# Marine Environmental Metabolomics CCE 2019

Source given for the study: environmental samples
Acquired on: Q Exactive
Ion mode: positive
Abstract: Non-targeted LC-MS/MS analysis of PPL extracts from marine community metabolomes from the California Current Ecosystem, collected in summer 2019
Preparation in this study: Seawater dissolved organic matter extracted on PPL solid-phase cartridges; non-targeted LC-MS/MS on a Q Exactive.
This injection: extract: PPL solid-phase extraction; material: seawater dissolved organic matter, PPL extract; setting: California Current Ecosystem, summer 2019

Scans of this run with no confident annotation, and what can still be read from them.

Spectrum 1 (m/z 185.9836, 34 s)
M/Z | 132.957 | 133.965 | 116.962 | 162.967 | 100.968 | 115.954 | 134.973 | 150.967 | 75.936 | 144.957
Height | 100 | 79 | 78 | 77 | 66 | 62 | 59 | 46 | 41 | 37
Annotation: Likely inorganic or metal-containing ion.

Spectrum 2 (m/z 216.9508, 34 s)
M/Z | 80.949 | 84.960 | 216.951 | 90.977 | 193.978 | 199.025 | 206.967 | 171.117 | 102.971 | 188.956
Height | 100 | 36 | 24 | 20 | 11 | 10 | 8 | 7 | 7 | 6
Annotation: Likely inorganic or metal-containing ion.

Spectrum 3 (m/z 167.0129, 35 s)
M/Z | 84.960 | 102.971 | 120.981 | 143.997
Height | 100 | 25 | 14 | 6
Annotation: Likely inorganic or metal-containing ion.

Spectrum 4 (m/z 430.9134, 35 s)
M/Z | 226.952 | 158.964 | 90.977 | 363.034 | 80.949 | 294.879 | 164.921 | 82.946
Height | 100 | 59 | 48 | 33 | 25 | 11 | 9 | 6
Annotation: Probably not a sample metabolite as such: salt cluster ion, C6H6O12Na7+.

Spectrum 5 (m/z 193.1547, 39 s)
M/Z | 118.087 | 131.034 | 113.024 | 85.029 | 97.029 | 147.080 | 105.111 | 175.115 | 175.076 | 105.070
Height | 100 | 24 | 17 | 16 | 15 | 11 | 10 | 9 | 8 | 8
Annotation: Small ions: 118.087 C5H12NO2+. Candidate ion formulas, none certain: C8H21N2O3+ 0.16.

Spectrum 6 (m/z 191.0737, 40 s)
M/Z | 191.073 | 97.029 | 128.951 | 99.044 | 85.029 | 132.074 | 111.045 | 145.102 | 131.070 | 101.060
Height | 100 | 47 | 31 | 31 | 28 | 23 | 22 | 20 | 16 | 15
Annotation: Small ions: 101.060 C5H9O2+, 99.044 C5H7O2+, 85.029 C4H5O2+.

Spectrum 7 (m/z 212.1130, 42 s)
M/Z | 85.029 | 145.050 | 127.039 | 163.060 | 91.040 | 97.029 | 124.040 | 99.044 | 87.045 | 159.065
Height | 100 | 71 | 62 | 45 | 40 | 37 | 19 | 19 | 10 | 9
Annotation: [M+NH4]+ of C7H14O6; a weak lead is Methyl beta-galactoside, COC1OC(CO)C(O)C(O)C1O or something close to it. Likely class: Organooxygen compounds.
Peaks: 85.029 C4H5O2+; 87.045 C4H7O2+; 91.040 C3H7O3+; 97.029 C5H5O2+; 99.044 C5H7O2+; 127.039 C6H7O3+ (loss of CH11NO3); 145.050 C6H9O4+ (loss of CH9NO2); 159.065 C7H11O4+ (loss of 2 H2O + NH3); 163.060 C6H11O5+ (loss of CH7NO)
Chance of each structure for C7H14O6 [M+NH4]+: Methyl beta-galactoside, COC1OC(CO)C(O)C(O)C1O: 50%; 1-(5-hydroxy-4-methoxy-1,3-dioxan-2-yl)ethane-1,2-diol, COC1OC(C(O)CO)OCC1O: 11%; other: 39%

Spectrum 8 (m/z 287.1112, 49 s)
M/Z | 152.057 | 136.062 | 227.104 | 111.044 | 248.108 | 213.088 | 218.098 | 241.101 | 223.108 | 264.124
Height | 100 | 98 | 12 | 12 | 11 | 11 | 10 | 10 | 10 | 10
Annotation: Small ions: 136.062 C5H6N5+, 111.044 C6H7O2+. Possible markers: 136.062 (protonated adenine).
